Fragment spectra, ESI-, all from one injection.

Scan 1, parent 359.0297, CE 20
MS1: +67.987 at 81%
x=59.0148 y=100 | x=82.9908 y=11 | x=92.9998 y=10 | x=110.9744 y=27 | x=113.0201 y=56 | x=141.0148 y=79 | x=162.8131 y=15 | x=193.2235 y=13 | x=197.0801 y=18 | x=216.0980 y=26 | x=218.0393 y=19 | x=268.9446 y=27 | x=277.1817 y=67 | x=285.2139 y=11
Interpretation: No annotation. Retention time: 12.5 min.

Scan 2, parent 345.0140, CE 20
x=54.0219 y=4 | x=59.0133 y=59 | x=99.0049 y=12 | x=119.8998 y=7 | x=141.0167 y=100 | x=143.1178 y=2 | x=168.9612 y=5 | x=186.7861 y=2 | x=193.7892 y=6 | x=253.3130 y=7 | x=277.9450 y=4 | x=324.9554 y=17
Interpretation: Probably not a sample metabolite as such: salt cluster ion, C8H13O9Na4-. Retention time: 13.1 min.

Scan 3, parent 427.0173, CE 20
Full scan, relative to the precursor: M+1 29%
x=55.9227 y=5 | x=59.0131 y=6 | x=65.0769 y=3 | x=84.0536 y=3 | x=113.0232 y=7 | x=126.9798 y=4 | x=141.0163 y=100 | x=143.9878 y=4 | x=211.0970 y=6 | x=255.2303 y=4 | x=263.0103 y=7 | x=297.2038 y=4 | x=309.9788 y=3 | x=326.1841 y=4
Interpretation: Probably not a sample metabolite as such: salt cluster ion, C10H16O11Na5-. This scan alone may not settle the call. Retention time: 13.1 min.

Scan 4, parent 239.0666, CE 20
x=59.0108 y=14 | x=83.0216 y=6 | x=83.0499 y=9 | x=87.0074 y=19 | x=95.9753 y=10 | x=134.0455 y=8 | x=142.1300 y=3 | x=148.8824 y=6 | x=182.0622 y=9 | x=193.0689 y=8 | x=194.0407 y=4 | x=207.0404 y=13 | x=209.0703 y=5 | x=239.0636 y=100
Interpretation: Neutral losses: CH4O to 207.0404. Retention time: 13.2 min.

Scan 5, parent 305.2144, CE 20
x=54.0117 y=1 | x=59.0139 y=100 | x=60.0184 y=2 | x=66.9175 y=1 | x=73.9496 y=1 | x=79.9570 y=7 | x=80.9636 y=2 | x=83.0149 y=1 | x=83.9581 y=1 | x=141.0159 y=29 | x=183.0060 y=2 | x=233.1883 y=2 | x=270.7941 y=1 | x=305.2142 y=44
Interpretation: Ranked ion formulas (unconfirmed): C19H29O3- (score 0.43, explains 45%); C16H33O3S- (score 0.11, explains 58%). The spectrum may be mixed. Retention time: 12.4 min.

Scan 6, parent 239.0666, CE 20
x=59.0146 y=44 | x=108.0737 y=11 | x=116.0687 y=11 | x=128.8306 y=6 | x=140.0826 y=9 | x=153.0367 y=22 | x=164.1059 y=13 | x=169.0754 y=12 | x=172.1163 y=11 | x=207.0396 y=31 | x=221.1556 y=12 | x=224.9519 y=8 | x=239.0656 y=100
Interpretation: Neutral losses: CH4O to 207.0396. Retention time: 12.7 min.

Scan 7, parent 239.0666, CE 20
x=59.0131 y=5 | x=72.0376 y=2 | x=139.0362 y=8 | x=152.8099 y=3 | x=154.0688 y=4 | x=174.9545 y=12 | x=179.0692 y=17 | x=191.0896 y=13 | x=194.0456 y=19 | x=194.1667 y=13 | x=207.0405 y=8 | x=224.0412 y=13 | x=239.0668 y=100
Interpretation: Neutral losses: CH4O to 207.0405, CH3NO to 194.0456. Retention time: 13.1 min.

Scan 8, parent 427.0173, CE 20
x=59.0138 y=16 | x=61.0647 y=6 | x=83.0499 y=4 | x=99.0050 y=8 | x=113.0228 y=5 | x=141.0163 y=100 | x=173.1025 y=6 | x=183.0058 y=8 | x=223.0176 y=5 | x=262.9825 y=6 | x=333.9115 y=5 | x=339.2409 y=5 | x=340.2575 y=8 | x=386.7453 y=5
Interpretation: Probably not a sample metabolite as such: salt cluster ion, C10H16O11Na5-. This scan alone may not settle the call. Retention time: 13.3 min.

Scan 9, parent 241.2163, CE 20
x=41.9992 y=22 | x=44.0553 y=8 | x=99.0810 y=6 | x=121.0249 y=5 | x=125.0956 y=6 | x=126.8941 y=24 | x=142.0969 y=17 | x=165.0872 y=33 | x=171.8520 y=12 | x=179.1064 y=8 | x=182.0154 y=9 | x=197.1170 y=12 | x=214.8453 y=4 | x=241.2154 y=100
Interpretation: Ion formula probably C15H29O2-. This scan alone may not settle the call. Much of the strong signal is not assigned to this ion. Retention time: 13.1 min.

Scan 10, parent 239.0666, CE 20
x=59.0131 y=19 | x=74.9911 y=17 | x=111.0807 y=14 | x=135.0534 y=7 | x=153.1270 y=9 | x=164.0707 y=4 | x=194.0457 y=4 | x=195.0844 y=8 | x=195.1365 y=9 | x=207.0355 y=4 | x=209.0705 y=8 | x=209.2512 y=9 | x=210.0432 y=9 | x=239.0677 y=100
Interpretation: Neutral losses: CH3NO to 194.0457. Retention time: 13.0 min.

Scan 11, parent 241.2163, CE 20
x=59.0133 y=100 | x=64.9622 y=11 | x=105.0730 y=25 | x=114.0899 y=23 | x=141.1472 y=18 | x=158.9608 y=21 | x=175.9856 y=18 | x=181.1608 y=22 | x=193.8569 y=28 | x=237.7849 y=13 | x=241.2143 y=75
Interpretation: Ranked ion formulas (unconfirmed): C15H29O2- (score 0.18, explains 29%). Retention time: 12.8 min.

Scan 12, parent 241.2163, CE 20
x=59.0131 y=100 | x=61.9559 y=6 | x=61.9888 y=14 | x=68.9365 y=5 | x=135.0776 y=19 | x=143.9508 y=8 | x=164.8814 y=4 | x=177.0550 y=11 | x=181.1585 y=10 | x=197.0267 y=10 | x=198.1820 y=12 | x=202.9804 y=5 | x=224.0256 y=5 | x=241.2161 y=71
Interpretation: Ranked ion formulas (unconfirmed): C15H29O2- (score 0.18, explains 29%). Retention time: 13.0 min.

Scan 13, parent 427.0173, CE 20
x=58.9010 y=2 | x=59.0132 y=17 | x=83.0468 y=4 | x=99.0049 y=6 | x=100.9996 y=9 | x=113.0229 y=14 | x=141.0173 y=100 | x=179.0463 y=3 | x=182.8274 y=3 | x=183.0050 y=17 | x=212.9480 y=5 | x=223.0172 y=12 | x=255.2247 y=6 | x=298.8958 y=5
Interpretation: Probably not a sample metabolite as such: salt cluster ion, C10H16O11Na5-. Retention time: 13.2 min.

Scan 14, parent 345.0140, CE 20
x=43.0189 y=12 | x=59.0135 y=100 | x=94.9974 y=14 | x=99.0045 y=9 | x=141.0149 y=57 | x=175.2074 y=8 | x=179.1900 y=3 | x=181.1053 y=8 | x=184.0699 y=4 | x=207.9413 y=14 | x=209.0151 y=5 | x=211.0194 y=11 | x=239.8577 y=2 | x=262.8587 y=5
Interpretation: Probably not a sample metabolite as such: salt cluster ion, C8H13O9Na4-. Retention time: 13.0 min.

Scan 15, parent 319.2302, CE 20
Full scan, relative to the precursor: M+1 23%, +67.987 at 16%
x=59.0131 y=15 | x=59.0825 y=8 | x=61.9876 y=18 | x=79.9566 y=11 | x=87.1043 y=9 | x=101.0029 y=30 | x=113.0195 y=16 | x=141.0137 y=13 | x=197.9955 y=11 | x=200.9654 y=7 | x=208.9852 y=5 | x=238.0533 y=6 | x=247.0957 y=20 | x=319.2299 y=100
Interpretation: No confident match or formula. Retention time: 12.5 min.

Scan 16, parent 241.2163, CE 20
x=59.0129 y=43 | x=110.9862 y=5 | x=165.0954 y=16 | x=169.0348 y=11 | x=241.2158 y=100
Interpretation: Ion C15H29O2-, likely [M-H]- of C15H30O2; structure open. Retention time: 13.2 min.
Peaks:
- 59.0129 C2H3O2-
- 241.2158 C15H29O2- precursor

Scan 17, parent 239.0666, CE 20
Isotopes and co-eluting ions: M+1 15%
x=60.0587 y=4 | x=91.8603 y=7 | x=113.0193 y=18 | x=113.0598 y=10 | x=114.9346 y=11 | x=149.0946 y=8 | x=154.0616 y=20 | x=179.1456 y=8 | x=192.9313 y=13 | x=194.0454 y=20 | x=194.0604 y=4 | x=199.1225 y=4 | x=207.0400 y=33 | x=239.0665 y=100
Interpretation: Neutral losses: CH4O to 207.0400, CH3NO to 194.0454. Ranked ion formulas (unconfirmed): C10H11N2O5- (score 0.74, explains 50%). The first would be C10H12N2O5 as [M-H]-. Under C10H11N2O5-: fragments: 207.0400 C9H7N2O4-, 194.0454 C9H8NO4-, 113.0598 C6H9O2-. Retention time: 13.3 min.

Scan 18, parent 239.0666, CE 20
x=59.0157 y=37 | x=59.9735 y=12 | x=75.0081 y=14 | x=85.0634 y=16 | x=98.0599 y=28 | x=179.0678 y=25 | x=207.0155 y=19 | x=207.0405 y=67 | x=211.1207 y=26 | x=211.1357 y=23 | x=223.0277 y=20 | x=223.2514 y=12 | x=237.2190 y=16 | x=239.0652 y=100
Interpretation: Ion formula probably C10H11N2O5-. Retention time: 12.5 min.

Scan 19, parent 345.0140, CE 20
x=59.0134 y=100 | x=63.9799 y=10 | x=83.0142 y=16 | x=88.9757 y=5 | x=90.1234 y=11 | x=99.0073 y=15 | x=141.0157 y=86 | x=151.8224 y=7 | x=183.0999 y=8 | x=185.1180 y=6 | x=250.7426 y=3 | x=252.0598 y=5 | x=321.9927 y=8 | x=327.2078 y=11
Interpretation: Probably not a sample metabolite as such: salt cluster ion, C8H13O9Na4-. Retention time: 13.1 min.

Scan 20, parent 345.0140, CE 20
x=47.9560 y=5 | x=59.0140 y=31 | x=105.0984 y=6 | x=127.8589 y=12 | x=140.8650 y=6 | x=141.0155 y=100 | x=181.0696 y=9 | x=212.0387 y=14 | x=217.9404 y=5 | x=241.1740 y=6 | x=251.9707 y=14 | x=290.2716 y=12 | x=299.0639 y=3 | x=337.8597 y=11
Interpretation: Probably not a sample metabolite as such: salt cluster ion, C8H13O9Na4-. This scan alone may not settle the call. Retention time: 12.8 min.

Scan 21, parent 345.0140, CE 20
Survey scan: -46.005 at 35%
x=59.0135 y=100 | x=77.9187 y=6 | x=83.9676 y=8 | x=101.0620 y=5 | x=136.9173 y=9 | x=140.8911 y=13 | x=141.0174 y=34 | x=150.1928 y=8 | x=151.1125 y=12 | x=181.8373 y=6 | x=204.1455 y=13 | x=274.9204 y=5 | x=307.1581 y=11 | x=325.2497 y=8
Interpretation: Probably not a sample metabolite as such: salt cluster ion, C8H13O9Na4-. This scan alone may not settle the call. Retention time: 12.6 min.

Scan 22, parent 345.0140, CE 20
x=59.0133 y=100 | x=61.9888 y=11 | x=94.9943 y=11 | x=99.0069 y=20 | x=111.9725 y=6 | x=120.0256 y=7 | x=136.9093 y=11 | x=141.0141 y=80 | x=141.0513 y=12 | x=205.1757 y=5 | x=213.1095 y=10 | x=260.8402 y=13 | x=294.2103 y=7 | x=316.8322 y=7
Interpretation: Probably not a sample metabolite as such: salt cluster ion, C8H13O9Na4-. Retention time: 12.7 min.

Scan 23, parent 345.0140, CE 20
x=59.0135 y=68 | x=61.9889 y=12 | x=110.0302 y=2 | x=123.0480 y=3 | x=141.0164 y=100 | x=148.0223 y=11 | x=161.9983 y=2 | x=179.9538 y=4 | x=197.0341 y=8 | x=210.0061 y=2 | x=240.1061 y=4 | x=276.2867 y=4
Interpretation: Probably not a sample metabolite as such: salt cluster ion, C8H13O9Na4-. Retention time: 13.2 min.

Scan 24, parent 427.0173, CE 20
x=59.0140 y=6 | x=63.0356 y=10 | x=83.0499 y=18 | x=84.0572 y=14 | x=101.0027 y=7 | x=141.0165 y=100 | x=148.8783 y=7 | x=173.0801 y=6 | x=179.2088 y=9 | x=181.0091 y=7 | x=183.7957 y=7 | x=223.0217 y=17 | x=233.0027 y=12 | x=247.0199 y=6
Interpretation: Probably not a sample metabolite as such: salt cluster ion, C10H16O11Na5-. This scan alone may not settle the call. Retention time: 13.3 min.

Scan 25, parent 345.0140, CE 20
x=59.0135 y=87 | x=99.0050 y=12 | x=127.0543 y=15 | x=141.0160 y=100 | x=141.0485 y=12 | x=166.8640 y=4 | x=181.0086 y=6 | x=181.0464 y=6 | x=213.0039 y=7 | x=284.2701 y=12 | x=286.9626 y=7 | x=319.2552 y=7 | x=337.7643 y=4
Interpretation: Probably not a sample metabolite as such: salt cluster ion, C8H13O9Na4-. Retention time: 12.9 min.

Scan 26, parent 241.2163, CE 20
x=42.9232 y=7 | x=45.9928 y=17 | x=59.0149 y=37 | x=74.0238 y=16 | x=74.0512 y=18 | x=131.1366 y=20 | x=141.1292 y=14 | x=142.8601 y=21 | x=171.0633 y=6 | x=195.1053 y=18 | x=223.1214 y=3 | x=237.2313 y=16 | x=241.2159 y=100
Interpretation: Ion formula probably C15H29O2-. This scan alone may not settle the call. Retention time: 13.3 min.

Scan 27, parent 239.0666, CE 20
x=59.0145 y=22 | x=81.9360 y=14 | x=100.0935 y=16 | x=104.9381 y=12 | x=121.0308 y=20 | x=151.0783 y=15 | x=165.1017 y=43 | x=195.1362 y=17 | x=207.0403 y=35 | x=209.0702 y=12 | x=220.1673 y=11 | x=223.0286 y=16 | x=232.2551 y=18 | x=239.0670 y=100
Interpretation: Ion formula probably C10H11N2O5-. Retention time: 12.9 min.

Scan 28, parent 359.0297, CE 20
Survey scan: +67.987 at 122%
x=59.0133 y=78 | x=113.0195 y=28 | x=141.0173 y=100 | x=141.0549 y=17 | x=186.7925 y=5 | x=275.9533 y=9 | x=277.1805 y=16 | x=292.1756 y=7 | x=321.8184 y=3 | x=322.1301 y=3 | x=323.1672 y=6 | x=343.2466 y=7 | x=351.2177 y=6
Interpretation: Ranked ion formulas (unconfirmed): C11H11N4O8S- (score 0.13, explains 61%). Retention time: 12.6 min.

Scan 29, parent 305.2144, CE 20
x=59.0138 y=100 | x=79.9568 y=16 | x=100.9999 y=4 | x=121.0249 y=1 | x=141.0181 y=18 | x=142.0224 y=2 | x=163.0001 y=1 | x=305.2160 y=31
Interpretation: Ranked ion formulas (unconfirmed): C19H29O3- (score 0.09, explains 42%). The spectrum may be mixed. Retention time: 12.9 min.

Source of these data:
Study organism: Mesocricetus auratus
Instrument: Agilent 6545 QTOF
Study design: Untargeted lipidomics of Syrian hamster brain across hibernation stages: torpor, arousal and euthermic control. The study uses iterative MS/MS to annotate brain lipids and re-identify a methylated lysophosphatidic acid that increases in torpor.
Sample: chromatography: Reversed phase; Agilent InfinityLab Poroshell 120 EC-C18 (100 x 3mm,2.7um); material: Brain
Data set: Advanced Lipidomics Using UHPLC-ESI-QTOF-MS/MS Reveals Novel Lipids in Hibernating Syrian Hamsters
